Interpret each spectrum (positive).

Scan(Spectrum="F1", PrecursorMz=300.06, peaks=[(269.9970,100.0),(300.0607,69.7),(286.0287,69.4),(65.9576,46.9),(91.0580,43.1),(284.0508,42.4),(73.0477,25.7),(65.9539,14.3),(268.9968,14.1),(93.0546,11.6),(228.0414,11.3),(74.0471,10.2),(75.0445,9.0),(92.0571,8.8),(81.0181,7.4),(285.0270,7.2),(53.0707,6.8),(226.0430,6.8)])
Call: Unknown. RT = 0.1 min

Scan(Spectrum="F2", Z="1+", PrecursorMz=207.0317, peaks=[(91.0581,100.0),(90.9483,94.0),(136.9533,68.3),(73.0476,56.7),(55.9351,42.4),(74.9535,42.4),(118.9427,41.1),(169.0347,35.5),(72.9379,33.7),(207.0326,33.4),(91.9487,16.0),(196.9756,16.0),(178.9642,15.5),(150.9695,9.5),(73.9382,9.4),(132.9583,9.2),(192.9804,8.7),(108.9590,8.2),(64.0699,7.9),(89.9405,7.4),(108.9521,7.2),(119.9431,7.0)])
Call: Reads as inorganic or metal-containing ion. RT = 0.2 min

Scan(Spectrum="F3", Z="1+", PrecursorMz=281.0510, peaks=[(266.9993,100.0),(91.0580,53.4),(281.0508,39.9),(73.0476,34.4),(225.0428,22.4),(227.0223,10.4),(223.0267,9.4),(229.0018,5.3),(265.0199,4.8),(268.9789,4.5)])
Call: Reads as siloxane background ion. RT = 0.2 min

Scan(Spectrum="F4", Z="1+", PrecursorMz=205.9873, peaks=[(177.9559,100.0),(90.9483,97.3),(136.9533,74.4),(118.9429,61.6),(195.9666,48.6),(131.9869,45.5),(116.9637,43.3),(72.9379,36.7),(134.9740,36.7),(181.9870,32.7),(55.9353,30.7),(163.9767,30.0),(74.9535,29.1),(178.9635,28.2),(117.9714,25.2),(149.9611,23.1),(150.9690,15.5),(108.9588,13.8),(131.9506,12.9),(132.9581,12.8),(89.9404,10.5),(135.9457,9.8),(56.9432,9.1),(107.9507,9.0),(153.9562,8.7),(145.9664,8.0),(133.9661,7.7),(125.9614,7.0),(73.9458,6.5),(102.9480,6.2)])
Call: Reads as inorganic or metal-containing ion. RT = 0.2 min

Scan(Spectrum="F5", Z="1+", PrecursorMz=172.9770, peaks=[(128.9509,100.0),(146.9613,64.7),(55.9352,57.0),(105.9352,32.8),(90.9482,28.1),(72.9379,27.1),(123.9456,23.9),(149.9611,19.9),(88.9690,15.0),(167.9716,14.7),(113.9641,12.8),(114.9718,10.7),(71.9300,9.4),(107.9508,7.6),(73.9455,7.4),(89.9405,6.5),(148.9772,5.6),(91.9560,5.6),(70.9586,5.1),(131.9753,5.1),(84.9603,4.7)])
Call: Reads as inorganic or metal-containing ion. RT = 0.2 min

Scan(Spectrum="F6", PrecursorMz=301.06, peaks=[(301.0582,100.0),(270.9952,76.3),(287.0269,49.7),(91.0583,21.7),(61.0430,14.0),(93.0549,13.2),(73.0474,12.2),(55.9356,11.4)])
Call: Reads as inorganic or metal-containing ion. This scan alone may not settle the call. RT = 0.1 min

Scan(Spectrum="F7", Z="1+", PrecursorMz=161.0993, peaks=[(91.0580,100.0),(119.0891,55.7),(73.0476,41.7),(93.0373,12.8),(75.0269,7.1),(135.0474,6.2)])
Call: Not annotated. RT = 0.2 min

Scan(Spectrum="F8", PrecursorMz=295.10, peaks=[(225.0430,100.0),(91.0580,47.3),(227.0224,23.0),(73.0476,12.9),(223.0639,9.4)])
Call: Reads as siloxane background ion. RT = 0.2 min

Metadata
MS platform: Q Exactive Plus
Preparation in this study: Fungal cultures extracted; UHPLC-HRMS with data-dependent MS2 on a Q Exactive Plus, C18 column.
Sample: run type: medium control; method: UHPLC-HRMS ddMS2 C18 Q Exactive Plus
Study: environmental fungi dataset 01
Accession: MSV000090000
